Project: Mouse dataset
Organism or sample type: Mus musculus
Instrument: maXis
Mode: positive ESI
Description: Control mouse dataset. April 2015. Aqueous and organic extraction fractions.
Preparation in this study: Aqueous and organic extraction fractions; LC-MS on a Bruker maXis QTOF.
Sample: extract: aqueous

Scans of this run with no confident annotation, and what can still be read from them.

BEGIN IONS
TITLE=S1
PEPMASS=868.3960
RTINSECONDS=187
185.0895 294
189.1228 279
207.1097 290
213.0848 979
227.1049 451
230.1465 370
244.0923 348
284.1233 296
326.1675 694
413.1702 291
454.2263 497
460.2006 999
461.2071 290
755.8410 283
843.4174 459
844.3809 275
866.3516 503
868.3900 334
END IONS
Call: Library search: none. Formula: undetermined.

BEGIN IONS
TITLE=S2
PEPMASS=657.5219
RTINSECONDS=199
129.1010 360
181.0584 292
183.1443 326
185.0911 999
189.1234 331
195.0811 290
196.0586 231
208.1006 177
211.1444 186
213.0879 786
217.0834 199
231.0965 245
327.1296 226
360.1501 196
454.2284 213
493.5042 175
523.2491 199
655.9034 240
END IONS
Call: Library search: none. Tentative formulas, best first: C37H73N2O5S+ (73% of fragment height).

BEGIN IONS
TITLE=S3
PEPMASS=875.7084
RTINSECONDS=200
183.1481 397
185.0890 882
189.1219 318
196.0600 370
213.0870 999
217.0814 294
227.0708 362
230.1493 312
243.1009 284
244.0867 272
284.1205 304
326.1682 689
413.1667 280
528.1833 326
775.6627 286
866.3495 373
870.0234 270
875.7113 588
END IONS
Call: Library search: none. Formula: undetermined.

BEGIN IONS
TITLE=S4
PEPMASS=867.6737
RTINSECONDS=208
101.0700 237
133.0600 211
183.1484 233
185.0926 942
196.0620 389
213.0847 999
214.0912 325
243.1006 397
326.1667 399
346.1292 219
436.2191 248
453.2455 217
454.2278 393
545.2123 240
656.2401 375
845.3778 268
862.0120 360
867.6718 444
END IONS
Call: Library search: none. Formula: undetermined. Fragments with one fitting formula: 101.0700 C4H9N2O+.

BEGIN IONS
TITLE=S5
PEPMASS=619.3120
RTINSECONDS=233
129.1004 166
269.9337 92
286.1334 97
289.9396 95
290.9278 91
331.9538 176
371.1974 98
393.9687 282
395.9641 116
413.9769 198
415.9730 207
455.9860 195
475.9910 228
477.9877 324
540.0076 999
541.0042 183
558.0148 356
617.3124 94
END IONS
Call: Ion formula probably C29H43N6O9+. This ion alone may not settle the call. Much of the strong signal is not assigned to this ion.

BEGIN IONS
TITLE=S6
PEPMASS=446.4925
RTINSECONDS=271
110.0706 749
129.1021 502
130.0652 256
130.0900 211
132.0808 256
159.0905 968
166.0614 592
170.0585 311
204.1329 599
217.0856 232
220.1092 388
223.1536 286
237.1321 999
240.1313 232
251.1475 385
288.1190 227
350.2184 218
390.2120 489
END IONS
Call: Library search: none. Formula: undetermined. Fragments with one fitting formula: 132.0808 C9H10N+, 130.0652 C9H8N+. Often a marker: 130.0652 (indole methylene); isomers are possible.

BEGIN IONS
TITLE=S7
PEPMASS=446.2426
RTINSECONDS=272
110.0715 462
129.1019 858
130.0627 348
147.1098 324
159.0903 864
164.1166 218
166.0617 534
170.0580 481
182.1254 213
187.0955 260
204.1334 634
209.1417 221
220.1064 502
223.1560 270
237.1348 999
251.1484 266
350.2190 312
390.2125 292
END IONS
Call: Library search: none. Tentative formulas, best first: C27H32N3O3+ (92% of fragment height).

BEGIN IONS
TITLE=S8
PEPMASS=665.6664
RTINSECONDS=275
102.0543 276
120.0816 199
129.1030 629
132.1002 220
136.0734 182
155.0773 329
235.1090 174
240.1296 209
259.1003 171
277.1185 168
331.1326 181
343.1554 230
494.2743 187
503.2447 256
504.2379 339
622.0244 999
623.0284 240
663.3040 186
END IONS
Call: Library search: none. Formula: undetermined. Fragments with one fitting formula: 129.1030 C6H13N2O+, 102.0543 C4H8NO2+.

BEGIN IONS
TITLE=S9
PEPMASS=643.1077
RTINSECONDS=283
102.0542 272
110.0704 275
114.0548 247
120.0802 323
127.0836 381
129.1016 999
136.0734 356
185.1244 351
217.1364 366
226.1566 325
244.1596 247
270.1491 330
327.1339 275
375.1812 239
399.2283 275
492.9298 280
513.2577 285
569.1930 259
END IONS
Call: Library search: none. Formula: undetermined. Fragments with one fitting formula: 114.0548 C5H8NO2+, 102.0542 C4H8NO2+.

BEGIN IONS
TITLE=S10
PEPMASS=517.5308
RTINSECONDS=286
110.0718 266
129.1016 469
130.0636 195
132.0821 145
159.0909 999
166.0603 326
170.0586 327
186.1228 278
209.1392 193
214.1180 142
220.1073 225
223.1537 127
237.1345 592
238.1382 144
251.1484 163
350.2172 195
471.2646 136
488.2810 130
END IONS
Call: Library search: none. Formula: undetermined.

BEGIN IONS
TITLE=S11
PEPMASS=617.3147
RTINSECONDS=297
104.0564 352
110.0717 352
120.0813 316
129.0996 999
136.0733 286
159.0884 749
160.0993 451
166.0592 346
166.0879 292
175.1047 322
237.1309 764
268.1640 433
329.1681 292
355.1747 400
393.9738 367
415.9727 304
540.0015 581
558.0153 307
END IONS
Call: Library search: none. Formula: undetermined. Fragments with one fitting formula: 120.0813 C8H10N+. Often a marker: 120.0813 (phenylalanine immonium); isomers are possible.

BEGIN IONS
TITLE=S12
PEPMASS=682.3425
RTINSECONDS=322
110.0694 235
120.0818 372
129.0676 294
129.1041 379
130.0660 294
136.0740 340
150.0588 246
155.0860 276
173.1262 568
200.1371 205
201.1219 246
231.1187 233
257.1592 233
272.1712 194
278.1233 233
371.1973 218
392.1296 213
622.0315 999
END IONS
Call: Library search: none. Formula: undetermined. Fragments with one fitting formula: 155.0860 C12H11+.

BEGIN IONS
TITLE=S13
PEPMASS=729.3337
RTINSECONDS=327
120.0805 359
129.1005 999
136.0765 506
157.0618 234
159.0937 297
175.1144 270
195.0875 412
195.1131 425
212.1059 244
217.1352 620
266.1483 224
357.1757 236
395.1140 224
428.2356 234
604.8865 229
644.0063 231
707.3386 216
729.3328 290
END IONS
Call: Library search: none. Formula: undetermined. Fragments with one fitting formula: 120.0805 C8H10N+. Often a marker: 120.0805 (phenylalanine immonium); isomers are possible.

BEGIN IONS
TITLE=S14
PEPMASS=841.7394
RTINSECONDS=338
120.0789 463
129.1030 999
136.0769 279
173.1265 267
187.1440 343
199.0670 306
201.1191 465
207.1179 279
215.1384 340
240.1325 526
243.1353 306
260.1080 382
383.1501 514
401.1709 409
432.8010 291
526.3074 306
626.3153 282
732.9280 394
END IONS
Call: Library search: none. Formula: undetermined. Fragments with one fitting formula: 129.1030 C6H13N2O+.

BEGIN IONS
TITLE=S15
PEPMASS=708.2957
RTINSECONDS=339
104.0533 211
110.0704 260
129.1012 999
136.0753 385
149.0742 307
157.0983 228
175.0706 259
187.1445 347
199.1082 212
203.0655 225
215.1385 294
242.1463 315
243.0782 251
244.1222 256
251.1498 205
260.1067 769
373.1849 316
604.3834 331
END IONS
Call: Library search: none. Formula: undetermined.

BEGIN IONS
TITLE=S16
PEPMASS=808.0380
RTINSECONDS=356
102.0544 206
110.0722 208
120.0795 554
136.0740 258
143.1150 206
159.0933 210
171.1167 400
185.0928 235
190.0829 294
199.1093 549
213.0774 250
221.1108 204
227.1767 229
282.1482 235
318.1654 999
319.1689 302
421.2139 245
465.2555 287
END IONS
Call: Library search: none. Formula: undetermined. Fragments with one fitting formula: 171.1167 C13H15+, 102.0544 C4H8NO2+.

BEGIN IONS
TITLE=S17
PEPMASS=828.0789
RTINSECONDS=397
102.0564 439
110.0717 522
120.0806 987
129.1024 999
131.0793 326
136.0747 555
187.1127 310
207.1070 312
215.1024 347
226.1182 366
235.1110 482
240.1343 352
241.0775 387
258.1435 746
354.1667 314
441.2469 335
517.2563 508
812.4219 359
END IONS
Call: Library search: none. Formula: undetermined. Fragments with one fitting formula: 120.0806 C8H10N+. Often a marker: 120.0806 (phenylalanine immonium); isomers are possible.

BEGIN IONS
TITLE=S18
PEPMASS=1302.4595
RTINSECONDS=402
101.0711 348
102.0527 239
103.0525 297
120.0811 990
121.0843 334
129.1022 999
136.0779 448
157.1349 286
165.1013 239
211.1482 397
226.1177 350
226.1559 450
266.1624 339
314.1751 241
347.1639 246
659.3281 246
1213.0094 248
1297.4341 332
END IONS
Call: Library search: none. Formula: undetermined. Fragments with one fitting formula: 120.0811 C8H10N+, 101.0711 C4H9N2O+. Often a marker: 120.0811 (phenylalanine immonium); isomers are possible.

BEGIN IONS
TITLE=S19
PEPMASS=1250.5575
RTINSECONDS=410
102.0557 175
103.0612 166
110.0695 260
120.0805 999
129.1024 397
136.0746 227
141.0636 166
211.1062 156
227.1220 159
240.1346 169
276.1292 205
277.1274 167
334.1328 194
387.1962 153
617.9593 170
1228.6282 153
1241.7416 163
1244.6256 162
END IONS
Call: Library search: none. Formula: undetermined. Fragments with one fitting formula: 120.0805 C8H10N+, 102.0557 C4H8NO2+. Often a marker: 120.0805 (phenylalanine immonium); isomers are possible.

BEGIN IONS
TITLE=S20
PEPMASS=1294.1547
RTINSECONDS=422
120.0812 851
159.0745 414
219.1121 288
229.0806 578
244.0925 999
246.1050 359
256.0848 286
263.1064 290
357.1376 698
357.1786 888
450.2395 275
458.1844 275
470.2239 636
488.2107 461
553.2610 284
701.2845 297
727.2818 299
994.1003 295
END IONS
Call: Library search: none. Formula: undetermined. Fragments with one fitting formula: 120.0812 C8H10N+. Often a marker: 120.0812 (phenylalanine immonium); isomers are possible.

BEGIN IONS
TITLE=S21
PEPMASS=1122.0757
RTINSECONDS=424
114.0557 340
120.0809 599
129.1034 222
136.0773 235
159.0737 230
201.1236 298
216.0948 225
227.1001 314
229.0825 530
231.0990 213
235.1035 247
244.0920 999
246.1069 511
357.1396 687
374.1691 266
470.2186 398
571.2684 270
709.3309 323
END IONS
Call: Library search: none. Formula: undetermined. Fragments with one fitting formula: 129.1034 C6H13N2O+, 120.0809 C8H10N+, 114.0557 C5H8NO2+. Often a marker: 120.0809 (phenylalanine immonium); isomers are possible.

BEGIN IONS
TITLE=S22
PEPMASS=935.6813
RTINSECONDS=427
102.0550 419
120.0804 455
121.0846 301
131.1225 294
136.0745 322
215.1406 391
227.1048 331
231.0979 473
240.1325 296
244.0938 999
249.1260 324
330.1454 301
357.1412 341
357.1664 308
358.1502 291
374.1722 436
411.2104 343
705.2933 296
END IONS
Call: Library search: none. Formula: undetermined. Fragments with one fitting formula: 121.0846 C5H13O3+, 102.0550 C4H8NO2+.

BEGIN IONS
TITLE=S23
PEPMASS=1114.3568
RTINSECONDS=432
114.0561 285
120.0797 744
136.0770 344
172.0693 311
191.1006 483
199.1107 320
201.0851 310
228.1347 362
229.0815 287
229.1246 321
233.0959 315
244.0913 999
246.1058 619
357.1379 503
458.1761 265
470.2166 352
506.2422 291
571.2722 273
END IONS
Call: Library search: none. Formula: undetermined. Fragments with one fitting formula: 114.0561 C5H8NO2+.

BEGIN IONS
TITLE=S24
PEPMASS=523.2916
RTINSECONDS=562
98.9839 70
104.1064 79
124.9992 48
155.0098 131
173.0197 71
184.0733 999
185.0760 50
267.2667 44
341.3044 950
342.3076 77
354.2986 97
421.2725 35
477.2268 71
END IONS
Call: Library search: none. Tentative formulas, best first: C27H44N2O6P+ (88% of fragment height). Fragments with one fitting formula: 104.1064 C5H14NO+.

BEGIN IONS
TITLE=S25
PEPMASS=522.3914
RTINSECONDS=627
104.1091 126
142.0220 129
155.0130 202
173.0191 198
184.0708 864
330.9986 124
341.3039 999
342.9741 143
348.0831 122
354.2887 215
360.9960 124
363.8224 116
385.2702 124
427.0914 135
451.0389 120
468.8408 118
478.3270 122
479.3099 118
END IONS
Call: Ion formula probably C27H57NO6P+. Much of the strong signal is not assigned to this ion.
